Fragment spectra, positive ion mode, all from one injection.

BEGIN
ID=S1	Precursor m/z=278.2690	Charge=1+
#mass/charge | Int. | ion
57.0703 | 0.35 | C4H9+
59.0495 | 1.00 | C3H7O+
71.0860 | 0.31 | C5H11+
85.1017 | 0.28 | C6H13+
103.0759 | 0.68 | C5H11O2+
121.0866 | 0.12 | C5H13O3+
149.0238 | 0.06 | 
219.0576 | 0.04 | 
END
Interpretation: Tentatively 1-[2-(2-methoxyethoxy)ethoxy]decane, CCCCCCCCCCOCCOCCOC or a related isomer (C15H32O3, [M+NH4]+). Likely class: Organooxygen compounds. It comes off at 8.6 min. Energy setting: 35.
Chance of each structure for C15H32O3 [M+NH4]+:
- 1-[2-(2-methoxyethoxy)ethoxy]decane, CCCCCCCCCCOCCOCCOC (0.52)
- 2-(1-decoxypropan-2-yloxy)ethanol, CCCCCCCCCCOCC(C)OCCO (0.04)
- not listed (0.44)

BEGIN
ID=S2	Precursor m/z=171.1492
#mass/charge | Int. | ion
55.0545 | 0.25 | C4H7+
72.0447 | 1.00 | C3H6NO+ (C6H13N lost)
78.9368 | 0.15 | 
82.8684 | 0.14 | 
84.0812 | 0.15 | C5H10N+ (C4H9NO lost)
89.0713 | 0.50 | C3H9N2O+ (C6H10 lost)
94.9298 | 0.16 | 
109.8853 | 0.14 | 
112.8960 | 0.18 | 
129.1018 | 0.16 | 
171.1500 | 0.28 | C9H19N2O+ (precursor)
END
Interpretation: Tentatively 3-Cyclohexyl-1,1-dimethylurea, CN(C)C(=O)NC1CCCCC1 (C9H18N2O, [M+H]+). It comes off at 8.7 min. Energy setting: 35.
Chance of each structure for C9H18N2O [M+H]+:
- 3-Cyclohexyl-1,1-dimethylurea, CN(C)C(=O)NC1CCCCC1 (0.58)
- N,N,4,4,6-pentamethyl-5,6-dihydro-1,3-oxazin-2-amine, CC1CC(C)(C)N=C(N(C)C)O1 (0.05)
- not listed (0.37)

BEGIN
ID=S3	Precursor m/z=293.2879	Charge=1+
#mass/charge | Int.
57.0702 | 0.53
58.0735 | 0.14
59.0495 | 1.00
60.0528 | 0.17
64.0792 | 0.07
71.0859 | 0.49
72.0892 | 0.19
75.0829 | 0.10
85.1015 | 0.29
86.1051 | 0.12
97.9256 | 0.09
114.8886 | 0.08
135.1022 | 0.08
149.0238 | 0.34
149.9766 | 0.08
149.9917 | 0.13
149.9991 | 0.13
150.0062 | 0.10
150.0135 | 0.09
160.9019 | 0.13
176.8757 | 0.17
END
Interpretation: Likely formula C16H34O3 ([M+NH4]+, ion C16H38NO3+). What was isolated is the M+1 isotope of that ion. It comes off at 8.6 min. Energy setting: 35.

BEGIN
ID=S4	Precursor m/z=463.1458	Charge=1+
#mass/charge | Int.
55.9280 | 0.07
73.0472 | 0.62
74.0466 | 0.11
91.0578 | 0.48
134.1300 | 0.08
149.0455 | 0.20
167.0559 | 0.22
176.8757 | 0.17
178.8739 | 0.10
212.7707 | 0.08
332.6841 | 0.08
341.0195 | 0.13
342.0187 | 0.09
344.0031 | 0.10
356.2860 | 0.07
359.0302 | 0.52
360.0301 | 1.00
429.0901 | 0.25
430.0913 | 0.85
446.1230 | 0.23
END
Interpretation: Likely siloxane background ion. It comes off at 8.7 min. Energy setting: 35.

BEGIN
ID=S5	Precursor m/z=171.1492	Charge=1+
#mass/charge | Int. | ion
72.0448 | 1.00 | C3H6NO+ (C6H13N lost)
83.0859 | 0.27 | C6H11+ (C3H8N2O lost)
89.0713 | 0.67 | C3H9N2O+ (C6H10 lost)
94.9300 | 0.20 | 
111.0274 | 0.15 | 
112.8960 | 0.27 | 
171.1497 | 0.56 | C9H19N2O+ (precursor)
END
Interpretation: Tentatively 3-Cyclohexyl-1,1-dimethylurea, CN(C)C(=O)NC1CCCCC1 (C9H18N2O, [M+H]+). It comes off at 8.6 min. Energy setting: 35.
Chance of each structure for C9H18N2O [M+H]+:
- 3-Cyclohexyl-1,1-dimethylurea, CN(C)C(=O)NC1CCCCC1 (0.60)
- N,N,4,4,6-pentamethyl-5,6-dihydro-1,3-oxazin-2-amine, CC1CC(C)(C)N=C(N(C)C)O1 (0.05)
- not listed (0.35)

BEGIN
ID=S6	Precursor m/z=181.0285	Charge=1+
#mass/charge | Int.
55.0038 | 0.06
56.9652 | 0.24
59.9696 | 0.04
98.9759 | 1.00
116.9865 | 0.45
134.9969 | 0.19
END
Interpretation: Likely inorganic or metal-containing ion. It comes off at 8.6 min. Energy setting: 35.

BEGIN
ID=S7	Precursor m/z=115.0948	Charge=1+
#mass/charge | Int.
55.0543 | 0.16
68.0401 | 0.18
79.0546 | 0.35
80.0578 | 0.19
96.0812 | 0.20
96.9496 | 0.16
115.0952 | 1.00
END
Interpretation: Tentatively Caprolactam, OC1=NCCCCC1 (C6H11NO, [M+H]+). What was isolated is the M+1 isotope of that ion. The spectrum may be mixed. It comes off at 8.7 min. Energy setting: 35.

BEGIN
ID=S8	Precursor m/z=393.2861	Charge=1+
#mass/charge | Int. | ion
57.0702 | 0.05 | C4H9+
81.0081 | 0.03 | 
112.8959 | 0.05 | 
176.8756 | 0.03 | 
258.7880 | 0.03 | 
302.1873 | 0.06 | 
376.2609 | 1.00 | C21H34N3O3+ (NH3 lost)
376.2883 | 0.05 | 
END
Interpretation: Tentatively CC(C)(C)C(=O)Nc1cc(NC(=O)C(C)(C)C)cc(NC(=O)C(C)(C)C)c1 (C21H33N3O3, [M+NH4]+). Likely class: Benzene and substituted derivatives. This scan alone may not settle the call. It comes off at 8.6 min. Energy setting: 35.
Chance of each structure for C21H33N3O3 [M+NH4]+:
- CC(C)(C)C(=O)Nc1cc(NC(=O)C(C)(C)C)cc(NC(=O)C(C)(C)C)c1 (0.55)
- not listed (0.45)

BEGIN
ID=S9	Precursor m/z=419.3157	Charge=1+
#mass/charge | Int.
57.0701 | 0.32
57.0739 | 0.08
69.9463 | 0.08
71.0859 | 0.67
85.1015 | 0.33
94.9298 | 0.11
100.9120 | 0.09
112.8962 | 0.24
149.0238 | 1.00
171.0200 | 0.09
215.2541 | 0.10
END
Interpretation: Tentative formulas, best first: C26H43O4+ (score 0.78, explains 56%). The first would be C26H42O4 as [M+H]+. Assuming C26H43O4+: assigned ions: 149.0238 C8H5O3+, 85.1015 C6H13+, 71.0859 C5H11+, 57.0701 C4H9+. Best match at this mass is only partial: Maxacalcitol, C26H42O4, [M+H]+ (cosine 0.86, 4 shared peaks). It comes off at 8.7 min. Energy setting: 35.

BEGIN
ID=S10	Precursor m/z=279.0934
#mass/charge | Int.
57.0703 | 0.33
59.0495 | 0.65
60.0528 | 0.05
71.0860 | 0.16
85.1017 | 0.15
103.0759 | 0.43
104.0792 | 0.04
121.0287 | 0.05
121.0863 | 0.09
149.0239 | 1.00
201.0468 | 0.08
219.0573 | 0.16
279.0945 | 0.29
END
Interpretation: Best ion formula, uncertain: C18H16OP+. Much of the strong signal is not assigned to this ion. The spectrum may be mixed. It comes off at 8.7 min. Energy setting: 35.

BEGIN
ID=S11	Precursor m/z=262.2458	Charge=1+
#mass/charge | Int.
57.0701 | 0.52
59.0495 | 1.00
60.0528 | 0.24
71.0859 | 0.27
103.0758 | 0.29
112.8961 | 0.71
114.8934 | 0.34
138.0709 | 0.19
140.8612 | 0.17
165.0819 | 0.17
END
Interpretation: Likely formula C15H32O3 ([M+H]+, ion C15H33O3+). Likely class: Organooxygen compounds. What was isolated is the M+1 isotope of that ion. It comes off at 8.6 min. Energy setting: 35.

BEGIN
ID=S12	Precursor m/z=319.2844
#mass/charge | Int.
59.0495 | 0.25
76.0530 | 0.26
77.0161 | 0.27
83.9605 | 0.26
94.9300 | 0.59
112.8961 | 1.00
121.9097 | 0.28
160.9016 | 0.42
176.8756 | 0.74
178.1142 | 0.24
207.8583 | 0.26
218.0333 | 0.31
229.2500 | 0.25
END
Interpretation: Best ion formula, uncertain: C18H39O4+. This ion alone may not settle the call. Much of the strong signal is not assigned to this ion. It comes off at 8.6 min. Energy setting: 35.

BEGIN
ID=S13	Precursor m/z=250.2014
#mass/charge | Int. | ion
57.0339 | 1.00 | C3H5O+
59.0495 | 0.39 | C3H7O+
68.0504 | 0.07 | 
94.9300 | 0.10 | 
115.0755 | 0.09 | C6H11O2+
157.1229 | 0.11 | C9H17O2+ (C3H11NO2 lost)
171.1165 | 0.07 | 
176.8758 | 0.20 | 
END
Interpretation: Best ion formula, uncertain: C12H28NO4+. It comes off at 8.6 min. Energy setting: 35.
Chance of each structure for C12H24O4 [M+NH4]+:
- C=CCOCC(C)OCC(C)OCC(C)O (0.31)
- 2-[2-(2-prop-2-enoxypropoxy)propoxy]propan-1-ol, C=CCOC(C)COC(C)COC(C)CO (0.05)
- not listed (0.64)

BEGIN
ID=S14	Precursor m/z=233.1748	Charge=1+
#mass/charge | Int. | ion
57.0339 | 1.00 | C3H5O+
59.0495 | 0.36 | C3H7O+
60.9116 | 0.07 | 
142.9130 | 0.07 | 
END
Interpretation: Best ion formula, uncertain: C12H25O4+. It comes off at 8.7 min. Energy setting: 35.

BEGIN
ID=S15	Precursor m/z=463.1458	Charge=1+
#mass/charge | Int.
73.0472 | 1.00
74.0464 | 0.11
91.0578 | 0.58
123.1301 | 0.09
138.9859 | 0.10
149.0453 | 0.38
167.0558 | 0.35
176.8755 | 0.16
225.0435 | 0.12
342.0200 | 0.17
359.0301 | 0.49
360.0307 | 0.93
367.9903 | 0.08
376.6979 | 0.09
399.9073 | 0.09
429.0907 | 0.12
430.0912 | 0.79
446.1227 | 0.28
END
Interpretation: Likely siloxane background ion. It comes off at 8.6 min. Energy setting: 35.

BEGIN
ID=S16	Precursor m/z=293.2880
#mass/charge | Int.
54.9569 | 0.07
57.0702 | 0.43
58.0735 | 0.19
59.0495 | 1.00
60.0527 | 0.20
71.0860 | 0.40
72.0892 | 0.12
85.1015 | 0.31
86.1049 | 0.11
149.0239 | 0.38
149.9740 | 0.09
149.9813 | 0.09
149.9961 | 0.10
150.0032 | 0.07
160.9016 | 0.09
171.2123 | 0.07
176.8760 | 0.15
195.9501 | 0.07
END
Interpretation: Likely formula C16H34O3 ([M+NH4]+, ion C16H38NO3+). What was isolated is the M+1 isotope of that ion. It comes off at 8.7 min. Energy setting: 35.

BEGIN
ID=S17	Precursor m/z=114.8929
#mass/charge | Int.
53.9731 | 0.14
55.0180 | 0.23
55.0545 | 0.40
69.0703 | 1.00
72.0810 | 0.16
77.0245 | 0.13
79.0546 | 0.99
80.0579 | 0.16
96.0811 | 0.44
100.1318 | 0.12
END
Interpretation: Unassigned. The spectrum may be mixed. It comes off at 8.7 min. Energy setting: 35.

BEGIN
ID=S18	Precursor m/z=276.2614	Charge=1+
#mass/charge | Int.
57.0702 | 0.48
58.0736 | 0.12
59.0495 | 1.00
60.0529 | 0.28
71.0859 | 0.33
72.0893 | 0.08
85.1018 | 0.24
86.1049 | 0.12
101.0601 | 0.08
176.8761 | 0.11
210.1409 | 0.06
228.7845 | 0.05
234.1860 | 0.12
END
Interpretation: Likely formula C16H34O3 ([M+H]+, ion C16H35O3+). What was isolated is the M+1 isotope of that ion. It comes off at 8.6 min. Energy setting: 35.

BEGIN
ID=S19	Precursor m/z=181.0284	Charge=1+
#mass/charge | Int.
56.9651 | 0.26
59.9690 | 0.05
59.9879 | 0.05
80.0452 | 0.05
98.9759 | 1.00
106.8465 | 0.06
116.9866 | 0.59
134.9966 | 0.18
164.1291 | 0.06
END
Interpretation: Likely inorganic or metal-containing ion. It comes off at 8.7 min. Energy setting: 35.

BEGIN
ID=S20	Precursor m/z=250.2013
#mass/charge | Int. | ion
57.0339 | 1.00 | C3H5O+
59.0495 | 0.41 | C3H7O+
65.9645 | 0.06 | 
91.9985 | 0.06 | 
94.9298 | 0.09 | 
99.0810 | 0.11 | C6H11O+
157.1229 | 0.16 | C9H17O2+ (C3H11NO2 lost)
176.8758 | 0.21 | 
211.2174 | 0.07 | 
216.9573 | 0.06 | 
END
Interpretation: Best ion formula, uncertain: C12H28NO4+. It comes off at 8.7 min. Energy setting: 35.
Chance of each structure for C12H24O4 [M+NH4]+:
- C=CCOCC(C)OCC(C)OCC(C)O (0.31)
- 2-[2-(2-prop-2-enoxypropoxy)propoxy]propan-1-ol, C=CCOC(C)COC(C)COC(C)CO (0.05)
- not listed (0.64)

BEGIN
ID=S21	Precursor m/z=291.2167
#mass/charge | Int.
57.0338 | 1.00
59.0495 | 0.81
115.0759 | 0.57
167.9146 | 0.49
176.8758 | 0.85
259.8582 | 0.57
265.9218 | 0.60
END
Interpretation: Best ion formula, uncertain: C15H31O5+. Much of the strong signal is not assigned to this ion. It comes off at 8.6 min. Energy setting: 35.

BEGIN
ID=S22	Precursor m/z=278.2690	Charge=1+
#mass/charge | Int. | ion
57.0703 | 0.37 | C4H9+
59.0495 | 1.00 | C3H7O+
71.0860 | 0.36 | C5H11+
85.1016 | 0.24 | C6H13+
103.0759 | 0.62 | C5H11O2+
121.0865 | 0.13 | C5H13O3+
149.0240 | 0.08 | 
END
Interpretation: Tentatively 1-[2-(2-methoxyethoxy)ethoxy]decane, CCCCCCCCCCOCCOCCOC or a related isomer (C15H32O3, [M+NH4]+). Likely class: Organooxygen compounds. It comes off at 8.7 min. Energy setting: 35.
Chance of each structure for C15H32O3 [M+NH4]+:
- 1-[2-(2-methoxyethoxy)ethoxy]decane, CCCCCCCCCCOCCOCCOC (0.52)
- 2-(1-decoxypropan-2-yloxy)ethanol, CCCCCCCCCCOCC(C)OCCO (0.04)
- not listed (0.44)

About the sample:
Organism: Vibrio cholerae
Acquired on: Thermo Fusion Orbitrap
Strain: N16961 background
Material: bacterial cells
Method: hilic pos
Sample: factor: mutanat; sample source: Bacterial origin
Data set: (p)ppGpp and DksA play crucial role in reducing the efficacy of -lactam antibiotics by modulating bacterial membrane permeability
